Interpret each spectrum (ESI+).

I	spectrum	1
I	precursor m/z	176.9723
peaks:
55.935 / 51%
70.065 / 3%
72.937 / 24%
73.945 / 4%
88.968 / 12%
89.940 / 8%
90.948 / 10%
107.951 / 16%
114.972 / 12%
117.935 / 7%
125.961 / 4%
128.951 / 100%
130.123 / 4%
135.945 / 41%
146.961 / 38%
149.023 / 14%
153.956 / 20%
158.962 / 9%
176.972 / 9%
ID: Reads as inorganic or metal-containing ion. Confidence 0.80. Eluted at 83 s.

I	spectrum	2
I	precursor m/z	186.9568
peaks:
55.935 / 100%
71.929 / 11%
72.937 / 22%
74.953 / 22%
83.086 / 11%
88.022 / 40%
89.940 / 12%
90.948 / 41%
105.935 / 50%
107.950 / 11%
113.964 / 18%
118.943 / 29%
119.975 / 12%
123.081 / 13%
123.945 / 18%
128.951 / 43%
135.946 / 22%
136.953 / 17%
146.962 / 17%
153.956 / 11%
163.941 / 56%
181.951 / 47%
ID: Reads as inorganic or metal-containing ion. Confidence 0.80. Eluted at 82 s.

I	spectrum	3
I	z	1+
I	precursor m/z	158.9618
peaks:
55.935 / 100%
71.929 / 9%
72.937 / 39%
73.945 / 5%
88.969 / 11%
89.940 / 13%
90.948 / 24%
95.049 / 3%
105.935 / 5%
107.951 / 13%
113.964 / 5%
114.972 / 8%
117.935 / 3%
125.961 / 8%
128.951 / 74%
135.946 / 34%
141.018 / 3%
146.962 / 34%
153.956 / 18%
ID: Reads as inorganic or metal-containing ion. Confidence 0.80. Eluted at 82 s.

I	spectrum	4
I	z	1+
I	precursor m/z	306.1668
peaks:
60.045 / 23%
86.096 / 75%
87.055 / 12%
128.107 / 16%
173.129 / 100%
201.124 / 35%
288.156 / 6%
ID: Likely formula C12H23N3O6 ([M+H]+, ion C12H24N3O6+). Class: Polypeptides. Confidence 1.00. Eluted at 81 s.
Annotated peaks: 60.045 C2H6NO+; 86.096 C5H12N+; 87.055 C3H7N2O+; 128.107 C7H14NO+; 173.129 C8H17N2O2+; 201.124 C9H17N2O3+; 288.156 C12H22N3O5+
Possible structures for C12H23N3O6 [M+H]+ (probability): Ser-Leu-Ser, CC(C)CC(NC(=O)C(N)CO)C(=O)NC(CO)C(=O)O (0.16); Ser-Ile-Ser, CCC(C)C(NC(=O)C(N)CO)C(=O)NC(CO)C(=O)O (0.04); something else (0.80)

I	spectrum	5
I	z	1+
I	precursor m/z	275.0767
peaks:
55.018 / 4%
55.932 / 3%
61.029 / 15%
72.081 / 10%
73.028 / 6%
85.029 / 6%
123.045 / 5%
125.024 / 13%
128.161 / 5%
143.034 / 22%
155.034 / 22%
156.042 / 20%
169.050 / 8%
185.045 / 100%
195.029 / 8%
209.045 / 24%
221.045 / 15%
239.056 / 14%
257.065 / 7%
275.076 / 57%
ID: Likely formula C10H12N4O4 ([M+Na]+, ion C10H12N4NaO4+). A better scan would help confirm this. Confidence 0.77. Eluted at 83 s.
Annotated peaks: 61.029 C2H5O2+; 72.081 C4H10N+; 73.028 C3H5O2+; 85.029 C4H5O2+; 123.045 C7H7O2+; 125.024 C6H5O3+; 143.034 C5H4N4Na+; 185.045 C7H6N4NaO+; 275.076 C10H12N4NaO4+ precursor
Possible structures for C10H12N4O4 [M+Na]+ (probability): Deoxyinosine, O=c1[nH]cnc2c1ncn2C1CC(O)C(CO)O1 (0.31); something else (0.69)

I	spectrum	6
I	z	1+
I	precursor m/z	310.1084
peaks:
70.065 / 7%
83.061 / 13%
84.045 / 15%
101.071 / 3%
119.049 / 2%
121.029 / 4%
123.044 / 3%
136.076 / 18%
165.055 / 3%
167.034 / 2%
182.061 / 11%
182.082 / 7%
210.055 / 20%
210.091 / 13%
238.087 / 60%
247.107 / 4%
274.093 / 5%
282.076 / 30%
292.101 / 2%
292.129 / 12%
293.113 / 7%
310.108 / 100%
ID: Best ion formula, uncertain: C18H16NO4+. A better scan would help confirm this. Confidence 0.55. Eluted at 83 s.
Annotated peaks: 70.065 C4H8N+; 84.045 C4H6NO+; 121.029 C7H5O2+; 123.044 C7H7O2+; 136.076 C8H10NO+; 165.055 C9H9O3+; 182.061 C12H8NO+; 210.055 C13H8NO2+; 238.087 C15H12NO2+; 310.108 C18H16NO4+ precursor

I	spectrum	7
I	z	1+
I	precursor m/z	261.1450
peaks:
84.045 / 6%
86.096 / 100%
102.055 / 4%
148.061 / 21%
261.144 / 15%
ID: Likely Leu-Glu, CC(C)CC(N)C(=O)NC(CCC(=O)O)C(=O)O or a close isomer (C11H20N2O5, [M+H]+). Class: Carboxylic acids and derivatives. Confidence 0.88. Eluted at 83 s.
Annotated peaks: 84.045 C4H6NO+; 86.096 C5H12N+; 148.061 C5H10NO4+; 261.144 C11H21N2O5+ precursor
Possible structures for C11H20N2O5 [M+H]+ (probability): Leu-Glu, CC(C)CC(N)C(=O)NC(CCC(=O)O)C(=O)O (0.88); something else (0.12)

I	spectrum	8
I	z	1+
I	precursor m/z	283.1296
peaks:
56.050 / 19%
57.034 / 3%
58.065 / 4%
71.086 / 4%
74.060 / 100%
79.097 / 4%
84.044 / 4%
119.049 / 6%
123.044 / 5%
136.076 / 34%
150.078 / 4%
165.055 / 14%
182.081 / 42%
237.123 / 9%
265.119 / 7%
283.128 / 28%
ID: Likely Thr-Tyr, CC(O)C(N)C(=O)NC(Cc1ccc(O)cc1)C(=O)O or a close isomer (C13H18N2O5, [M+H]+). Confidence 0.76. Eluted at 84 s.
Annotated peaks: 56.050 C3H6N+; 74.060 C3H8NO+; 119.049 C8H7O+; 123.044 C7H7O2+; 136.076 C8H10NO+; 165.055 C9H9O3+; 182.081 C9H12NO3+; 265.119 C13H17N2O4+; 283.128 C13H19N2O5+ precursor
Possible structures for C13H18N2O5 [M+H]+ (probability): Thr-Tyr, CC(O)C(N)C(=O)NC(Cc1ccc(O)cc1)C(=O)O (0.76); something else (0.24)

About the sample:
Sample origin: Mus musculus
Mass spectrometer: Q Exactive
Study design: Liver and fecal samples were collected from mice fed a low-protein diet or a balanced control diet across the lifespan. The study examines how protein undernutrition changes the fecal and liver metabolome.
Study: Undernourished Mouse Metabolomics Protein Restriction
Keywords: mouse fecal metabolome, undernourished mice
